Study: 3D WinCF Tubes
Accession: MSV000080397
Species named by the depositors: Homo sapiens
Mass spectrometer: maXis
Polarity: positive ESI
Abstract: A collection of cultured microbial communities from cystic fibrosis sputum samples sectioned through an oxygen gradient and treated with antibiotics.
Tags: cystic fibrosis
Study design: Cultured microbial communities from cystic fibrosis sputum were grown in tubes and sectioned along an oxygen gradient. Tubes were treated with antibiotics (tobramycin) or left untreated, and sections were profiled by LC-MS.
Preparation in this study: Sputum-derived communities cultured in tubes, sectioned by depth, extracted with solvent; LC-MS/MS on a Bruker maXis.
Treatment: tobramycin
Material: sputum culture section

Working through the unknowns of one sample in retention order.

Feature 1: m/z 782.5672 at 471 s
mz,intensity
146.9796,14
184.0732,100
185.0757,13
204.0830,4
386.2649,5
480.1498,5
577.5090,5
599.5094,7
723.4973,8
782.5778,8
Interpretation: C44H81NO8P+; most likely C44H80NO8P as [M+H]+. No structure assigned. Class: Glycerophospholipids.
Annotated peaks: 723.4973 = C41H72O8P+ loss of C3H9N

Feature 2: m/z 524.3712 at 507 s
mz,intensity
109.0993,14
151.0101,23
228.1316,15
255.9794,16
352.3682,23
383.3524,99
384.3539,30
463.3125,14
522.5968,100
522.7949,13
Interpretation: Ion formula probably C26H55NO7P+.

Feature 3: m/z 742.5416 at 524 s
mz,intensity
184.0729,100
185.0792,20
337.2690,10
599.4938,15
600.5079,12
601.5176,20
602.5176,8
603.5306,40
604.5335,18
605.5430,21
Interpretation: Ion formula probably C41H77NO8P+. Class: Glycerophospholipids.
Annotated peaks: 603.5306 = C39H71O4+; 601.5176 = C39H69O4+; 600.5079 = C35H71NO4P+

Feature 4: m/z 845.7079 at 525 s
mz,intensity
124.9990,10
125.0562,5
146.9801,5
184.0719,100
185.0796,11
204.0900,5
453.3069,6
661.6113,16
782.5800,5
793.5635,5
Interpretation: Ion formula probably C48H98N2O7P+.
Annotated peaks: 185.0796 = C9H13O4+; 125.0562 = C2H9N2O4+

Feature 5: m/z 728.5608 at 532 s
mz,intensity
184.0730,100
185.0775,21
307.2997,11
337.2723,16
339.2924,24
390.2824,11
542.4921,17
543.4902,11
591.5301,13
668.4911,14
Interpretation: Ion formula probably C41H79NO7P+.
Annotated peaks: 591.5301 = C38H71O4+; 542.4921 = C36H64NO2+; 337.2723 = C21H37O3+; 307.2997 = C21H39O+

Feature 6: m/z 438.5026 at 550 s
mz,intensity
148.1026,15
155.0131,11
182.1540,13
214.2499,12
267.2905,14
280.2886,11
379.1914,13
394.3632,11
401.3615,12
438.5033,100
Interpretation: Ion formula probably C30H64N+. Some main peaks are unassigned, so the spectrum may be mixed.

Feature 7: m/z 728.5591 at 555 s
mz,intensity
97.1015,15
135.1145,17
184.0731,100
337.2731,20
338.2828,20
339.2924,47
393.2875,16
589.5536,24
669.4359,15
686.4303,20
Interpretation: Tentatively the lipid PE O-36:3 (C41H78NO7P, [M+H]+). A better scan would help confirm this.
Annotated peaks: 589.5536 = C39H73O3+; 337.2731 = C21H37O3+; 97.1015 = C7H13+

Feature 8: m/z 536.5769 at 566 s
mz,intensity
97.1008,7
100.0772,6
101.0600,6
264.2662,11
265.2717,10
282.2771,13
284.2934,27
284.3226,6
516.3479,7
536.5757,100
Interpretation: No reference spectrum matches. Ranked ion formulas (unconfirmed): C36H74NO+, score 0.33. Fragments with one fitting formula: 97.1008 C7H13+.
